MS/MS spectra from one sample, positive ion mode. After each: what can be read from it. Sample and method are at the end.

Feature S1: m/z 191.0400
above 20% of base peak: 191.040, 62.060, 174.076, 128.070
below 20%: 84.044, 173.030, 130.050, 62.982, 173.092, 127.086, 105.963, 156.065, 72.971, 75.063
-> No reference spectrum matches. No formula scored well. Precursor loses H2O to 173.030. RT 54 s.

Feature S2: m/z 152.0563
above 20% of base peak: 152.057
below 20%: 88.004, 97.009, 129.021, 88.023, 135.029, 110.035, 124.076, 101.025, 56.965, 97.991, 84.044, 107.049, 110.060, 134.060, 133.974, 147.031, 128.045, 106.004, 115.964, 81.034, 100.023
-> Ion formula C5H6N5O+; adduct and structure open. A better scan would help confirm this. RT 90 s.

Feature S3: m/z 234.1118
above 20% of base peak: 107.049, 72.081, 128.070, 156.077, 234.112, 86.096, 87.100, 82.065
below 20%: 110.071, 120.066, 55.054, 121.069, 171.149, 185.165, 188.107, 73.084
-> Ion formula C13H16NO3+; adduct and structure open. A better scan would help confirm this. Estimated probability 0.96. RT 167 s.
Annotated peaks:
- 55.054 C4H7+
- 72.081 C4H10N+
- 82.065 C5H8N+
- 86.096 C5H12N+
- 107.049 C7H7O+
- 120.066 C4H10NO3+
- 128.070 C6H10NO2+
- 234.112 C13H16NO3+ (precursor)

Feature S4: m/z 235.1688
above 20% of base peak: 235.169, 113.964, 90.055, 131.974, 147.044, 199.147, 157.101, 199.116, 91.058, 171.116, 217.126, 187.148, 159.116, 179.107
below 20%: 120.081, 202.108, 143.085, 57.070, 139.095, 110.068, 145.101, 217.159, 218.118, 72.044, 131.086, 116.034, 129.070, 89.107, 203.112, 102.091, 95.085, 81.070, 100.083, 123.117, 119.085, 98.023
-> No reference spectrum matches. No formula scored well. Precursor loses H2O to 217.159, 2 H2O to 199.147, C4H8 to 179.107. Fragments with one fitting formula: 159.116 C12H15+, 145.101 C11H13+, 131.086 C10H11+, 123.117 C9H15+, 119.085 C9H11+, 95.085 C7H11+, 89.107 C4H13N2+, 81.070 C6H9+, 57.070 C4H9+. RT 205 s.

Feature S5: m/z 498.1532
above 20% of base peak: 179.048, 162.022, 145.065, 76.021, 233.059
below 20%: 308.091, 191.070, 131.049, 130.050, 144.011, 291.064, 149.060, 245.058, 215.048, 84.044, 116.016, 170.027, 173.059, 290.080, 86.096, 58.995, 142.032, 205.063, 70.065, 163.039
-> Likely formula C21H27N3O9S ([M+H]+, ion C21H28N3O9S+). Likely class: Carboxylic acids and derivatives. Estimated probability 0.76. RT 238 s.
Annotated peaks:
- 76.021 C2H6NS+
- 84.044 C4H6NO+
- 130.050 C5H8NO3+
- 131.049 C9H7O+
- 144.011 C5H6NO2S+
- 145.065 C10H9O+
- 149.060 C9H9O2+
- 162.022 C5H8NO3S+
- 191.070 C11H11O3+
- 215.048 C8H11N2O3S+
- 245.058 C9H13N2O4S+

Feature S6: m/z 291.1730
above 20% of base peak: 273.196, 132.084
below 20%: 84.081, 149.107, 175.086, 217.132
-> Likely formula C13H26N2O3S ([M+H]+, ion C13H27N2O3S+). Some main peaks are unassigned, so the spectrum may be mixed. RT 242 s.

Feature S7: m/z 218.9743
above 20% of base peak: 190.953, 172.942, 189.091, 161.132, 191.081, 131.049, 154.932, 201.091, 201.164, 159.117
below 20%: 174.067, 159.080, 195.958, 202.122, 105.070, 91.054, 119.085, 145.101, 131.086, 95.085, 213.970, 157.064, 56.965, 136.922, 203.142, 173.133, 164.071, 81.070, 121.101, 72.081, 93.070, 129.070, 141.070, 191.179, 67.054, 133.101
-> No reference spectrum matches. No formula scored well. RT 301 s.

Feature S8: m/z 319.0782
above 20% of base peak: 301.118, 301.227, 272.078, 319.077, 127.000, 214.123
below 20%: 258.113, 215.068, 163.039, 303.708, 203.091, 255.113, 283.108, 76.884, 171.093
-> Ion formula C14H16NaO7+; adduct and structure open. This ion alone may not settle the call. Some main peaks are unassigned, so the spectrum may be mixed. RT 323 s.

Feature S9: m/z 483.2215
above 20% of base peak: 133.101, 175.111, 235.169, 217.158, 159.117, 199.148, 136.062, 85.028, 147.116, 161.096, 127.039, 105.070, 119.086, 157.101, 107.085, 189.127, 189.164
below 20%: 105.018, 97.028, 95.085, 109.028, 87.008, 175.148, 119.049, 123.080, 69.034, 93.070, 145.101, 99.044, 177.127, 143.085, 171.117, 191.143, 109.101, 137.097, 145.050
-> Likely formula C24H34O10 ([M+H]+, ion C24H35O10+). Likely class: Prenol lipids. Estimated probability 0.83. RT 440 s.
Annotated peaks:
- 69.034 C4H5O+
- 85.028 C4H5O2+
- 87.008 C3H3O3+
- 93.070 C7H9+
- 95.085 C7H11+
- 97.028 C5H5O2+
- 99.044 C5H7O2+
- 105.018 C3H5O4+
- 105.070 C8H9+
- 107.085 C8H11+
- 109.028 C6H5O2+
- 109.101 C8H13+
- 119.049 C8H7O+
- 119.086 C9H11+
- 123.080 C8H11O+
- 127.039 C6H7O3+
- 133.101 C10H13+
- 137.097 C9H13O+
- 143.085 C11H11+
- 145.050 C6H9O4+
- 145.101 C11H13+
- 147.116 C11H15+
- 157.101 C12H13+
- 159.117 C12H15+
- 161.096 C11H13O+
- 171.117 C13H15+
- 175.111 C12H15O+
- 175.148 C13H19+
- 177.127 C12H17O+
- 189.127 C13H17O+
- 189.164 C14H21+
- 191.143 C13H19O+
- 199.148 C15H19+
- 217.158 C15H21O+
- 235.169 C15H23O2+

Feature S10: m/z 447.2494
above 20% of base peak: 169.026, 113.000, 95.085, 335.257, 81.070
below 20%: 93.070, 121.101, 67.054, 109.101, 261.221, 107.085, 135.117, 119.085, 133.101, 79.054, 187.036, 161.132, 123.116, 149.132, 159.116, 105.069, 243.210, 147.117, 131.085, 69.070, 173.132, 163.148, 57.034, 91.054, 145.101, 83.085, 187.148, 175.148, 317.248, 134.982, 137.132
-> Tentative composition C22H40O7P+. Estimated probability 0.58. RT 571 s.
Annotated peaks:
- 57.034 C3H5O+
- 67.054 C5H7+
- 69.070 C5H9+
- 79.054 C6H7+
- 81.070 C6H9+
- 83.085 C6H11+
- 91.054 C7H7+
- 93.070 C7H9+
- 95.085 C7H11+
- 105.069 C8H9+
- 107.085 C8H11+
- 109.101 C8H13+
- 113.000 CH6O4P+
- 119.085 C9H11+
- 121.101 C9H13+
- 123.116 C9H15+
- 131.085 C10H11+
- 133.101 C10H13+
- 135.117 C10H15+
- 145.101 C11H13+
- 147.117 C11H15+
- 149.132 C11H17+
- 159.116 C12H15+
- 161.132 C12H17+
- 163.148 C12H19+
- 169.026 C4H10O5P+
- 173.132 C13H17+
- 187.036 C4H12O6P+
- 243.210 C18H27+
- 261.221 C18H29O+
- 335.257 C21H35O3+
Candidates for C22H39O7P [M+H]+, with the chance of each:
- CCC=CCC=CCC=CCCCCCCCC(=O)OCC(O)COP(=O)(O)OC (in silico) (0.15)
- other (0.85)

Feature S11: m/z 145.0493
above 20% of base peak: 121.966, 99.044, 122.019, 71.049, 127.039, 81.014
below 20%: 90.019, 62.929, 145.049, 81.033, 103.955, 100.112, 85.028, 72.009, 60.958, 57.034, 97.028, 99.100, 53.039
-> Ion formula C6H9O4+; adduct and structure open. Some main peaks are unassigned, so the spectrum may be mixed. RT 573 s.

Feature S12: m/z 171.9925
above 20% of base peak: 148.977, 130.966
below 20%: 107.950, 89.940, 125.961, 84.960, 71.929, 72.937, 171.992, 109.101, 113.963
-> Reads as inorganic or metal-containing ion. Estimated probability 0.80. RT 852 s.

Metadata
Organism or sample type: Nicotiana benthamiana
Acquired on: Q Exactive
Preparation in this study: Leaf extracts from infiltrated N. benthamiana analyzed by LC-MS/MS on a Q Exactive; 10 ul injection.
Genotype: expressing PmSPS1
Treatment: no labeled substrate
Material: leaf
Data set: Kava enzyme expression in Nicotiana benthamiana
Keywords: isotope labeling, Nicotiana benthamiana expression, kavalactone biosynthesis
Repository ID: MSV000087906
